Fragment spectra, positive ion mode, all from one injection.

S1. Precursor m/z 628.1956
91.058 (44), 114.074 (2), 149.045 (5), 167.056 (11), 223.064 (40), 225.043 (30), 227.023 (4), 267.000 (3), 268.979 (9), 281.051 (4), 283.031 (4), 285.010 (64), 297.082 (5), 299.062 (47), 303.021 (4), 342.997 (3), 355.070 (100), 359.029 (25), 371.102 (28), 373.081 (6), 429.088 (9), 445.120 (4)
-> Likely siloxane background ion. RT = 648 s

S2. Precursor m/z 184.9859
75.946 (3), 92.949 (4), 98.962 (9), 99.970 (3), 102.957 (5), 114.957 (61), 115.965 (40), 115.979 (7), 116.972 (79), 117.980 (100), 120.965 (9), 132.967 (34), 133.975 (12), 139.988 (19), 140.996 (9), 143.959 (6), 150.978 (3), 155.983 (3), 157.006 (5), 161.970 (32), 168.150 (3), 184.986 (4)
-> Likely inorganic or metal-containing ion. RT = 659 s

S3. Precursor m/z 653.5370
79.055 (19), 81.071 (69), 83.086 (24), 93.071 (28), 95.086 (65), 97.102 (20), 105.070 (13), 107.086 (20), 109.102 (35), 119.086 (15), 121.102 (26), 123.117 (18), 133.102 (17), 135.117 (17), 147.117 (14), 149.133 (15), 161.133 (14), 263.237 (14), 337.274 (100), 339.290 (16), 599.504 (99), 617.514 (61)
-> Ion formula probably C39H73O7+. RT = 658 s.
Peak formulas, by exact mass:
- m/z 79.055 C6H7+
- m/z 81.071 C6H9+
- m/z 83.086 C6H11+
- m/z 93.071 C7H9+
- m/z 95.086 C7H11+
- m/z 97.102 C7H13+
- m/z 105.070 C8H9+
- m/z 107.086 C8H11+
- m/z 109.102 C8H13+
- m/z 119.086 C9H11+
- m/z 121.102 C9H13+
- m/z 123.117 C9H15+
- m/z 133.102 C10H13+
- m/z 135.117 C10H15+
- m/z 147.117 C11H15+
- m/z 149.133 C11H17+
- m/z 161.133 C12H17+
- m/z 263.237 C18H31O+
- m/z 337.274 C21H37O3+
- m/z 339.290 C21H39O3+
- m/z 599.504 C39H67O4+ (3 H2O lost)
- m/z 617.514 C39H69O5+ (2 H2O lost)

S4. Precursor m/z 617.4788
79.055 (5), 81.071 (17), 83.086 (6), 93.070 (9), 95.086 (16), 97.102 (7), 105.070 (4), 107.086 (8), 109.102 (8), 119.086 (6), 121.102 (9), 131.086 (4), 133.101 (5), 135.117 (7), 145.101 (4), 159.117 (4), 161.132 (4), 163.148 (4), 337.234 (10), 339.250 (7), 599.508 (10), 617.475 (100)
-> Ion formula probably C36H66NaO6+. A better scan would help confirm this. RT = 657 s.
Peak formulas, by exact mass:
- m/z 79.055 C6H7+
- m/z 81.071 C6H9+
- m/z 83.086 C6H11+
- m/z 93.070 C7H9+
- m/z 95.086 C7H11+
- m/z 97.102 C7H13+
- m/z 105.070 C8H9+
- m/z 107.086 C8H11+
- m/z 109.102 C8H13+
- m/z 119.086 C9H11+
- m/z 121.102 C9H13+
- m/z 131.086 C10H11+
- m/z 133.101 C10H13+
- m/z 135.117 C10H15+
- m/z 145.101 C11H13+
- m/z 159.117 C12H15+
- m/z 161.132 C12H17+
- m/z 163.148 C12H19+
- m/z 339.250 C18H36NaO4+
- m/z 617.475 C36H66NaO6+ precursor

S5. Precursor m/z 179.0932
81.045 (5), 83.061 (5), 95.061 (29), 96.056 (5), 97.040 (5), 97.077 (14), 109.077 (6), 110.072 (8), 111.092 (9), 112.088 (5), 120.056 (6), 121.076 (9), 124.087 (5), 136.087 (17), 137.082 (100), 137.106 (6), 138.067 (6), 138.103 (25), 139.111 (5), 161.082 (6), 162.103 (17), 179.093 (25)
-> Likely formula C8H10N4O ([M+H]+, ion C8H11N4O+). RT = 649 s.
Peak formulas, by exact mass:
- m/z 81.045 C4H5N2+ (C4H6N2O lost)
- m/z 83.061 C4H7N2+ (C4H4N2O lost)
- m/z 95.061 C5H7N2+ (C3H4N2O lost)
- m/z 96.056 C4H6N3+ (C4H5NO lost)
- m/z 97.040 C4H5N2O+ (C4H6N2 lost)
- m/z 97.077 C5H9N2+ (C3H2N2O lost)
- m/z 109.077 C6H9N2+ (C2H2N2O lost)
- m/z 110.072 C5H8N3+ (C3H3NO lost)
- m/z 111.092 C6H11N2+ (C2N2O lost)
- m/z 112.088 C5H10N3+ (C3HNO lost)
- m/z 120.056 C6H6N3+ (C2H5NO lost)
- m/z 121.076 C7H9N2+ (CH2N2O lost)
- m/z 124.087 C6H10N3+ (C2HNO lost)
- m/z 136.087 C7H10N3+ (HNCO lost)
- m/z 137.082 C6H9N4+ (C2H2O lost)
- m/z 138.067 C6H8N3O+ (C2H3N lost)
- m/z 161.082 C8H9N4+ (H2O lost)
- m/z 179.093 C8H11N4O+ precursor

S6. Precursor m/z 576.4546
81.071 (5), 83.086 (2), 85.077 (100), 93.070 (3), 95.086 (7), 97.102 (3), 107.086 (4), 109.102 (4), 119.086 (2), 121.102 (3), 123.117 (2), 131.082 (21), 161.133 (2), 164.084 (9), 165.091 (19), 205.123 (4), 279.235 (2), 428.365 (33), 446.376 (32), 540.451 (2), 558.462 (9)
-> By mass alone: 131.082 C5H11N2O2+, 95.086 C7H11+, 85.077 C4H9N2+, 81.071 C6H9+. RT = 656 s

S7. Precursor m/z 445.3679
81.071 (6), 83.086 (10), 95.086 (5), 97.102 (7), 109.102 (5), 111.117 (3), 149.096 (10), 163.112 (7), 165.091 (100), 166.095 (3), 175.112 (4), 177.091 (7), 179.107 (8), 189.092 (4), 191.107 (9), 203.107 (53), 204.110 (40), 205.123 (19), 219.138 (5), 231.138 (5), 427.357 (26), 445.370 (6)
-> Likely formula C29H48O3 ([M+H]+, ion C29H49O3+). Class: Prenol lipids. RT = 649 s.
Ranked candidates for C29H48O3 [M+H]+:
- 9% Cc1c(C)c2c(c(C)c1O)CC(=O)C(C)(CCCC(C)CCCC(C)CCCC(C)C)O2
- 7% Cc1c(C)c2c(c(C)c1O)CCC(C)(CCCC(C)CCCC(C)CCCC1(C)CO1)O2 (in silico)
- 3% Cc1c(C)c2c(c(C)c1O)CCC(C)(CCCC(C)CCCC(C)CCC1OC1(C)C)O2 (in silico)
- 81% something else
Peak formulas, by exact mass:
- m/z 81.071 C6H9+
- m/z 83.086 C6H11+
- m/z 95.086 C7H11+
- m/z 97.102 C7H13+
- m/z 109.102 C8H13+
- m/z 149.096 C10H13O+
- m/z 163.112 C11H15O+
- m/z 165.091 C10H13O2+
- m/z 177.091 C11H13O2+
- m/z 179.107 C11H15O2+
- m/z 191.107 C12H15O2+
- m/z 203.107 C13H15O2+
- m/z 205.123 C13H17O2+
- m/z 219.138 C14H19O2+
- m/z 231.138 C15H19O2+
- m/z 427.357 C29H47O2+ (H2O lost)
- m/z 445.370 C29H49O3+ precursor

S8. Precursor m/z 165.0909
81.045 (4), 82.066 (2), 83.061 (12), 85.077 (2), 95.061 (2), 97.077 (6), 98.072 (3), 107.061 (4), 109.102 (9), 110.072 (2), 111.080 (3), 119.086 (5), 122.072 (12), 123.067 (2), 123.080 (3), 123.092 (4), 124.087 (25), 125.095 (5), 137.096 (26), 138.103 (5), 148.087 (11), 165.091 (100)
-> Ion formula probably C10H13O2+. A better scan would help confirm this. RT = 652 s

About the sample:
Species: Mus musculus
Mass spectrometer: Q Exactive
This injection: method: C18 reverse phase, positive ESI, Q Exactive; treatment: normal chow diet (control); time: day 82; material: feces; health: healthy; extract: methanol-water (4:1)
Data set: Mouse dietary study - iron supplementation and depletion
MassIVE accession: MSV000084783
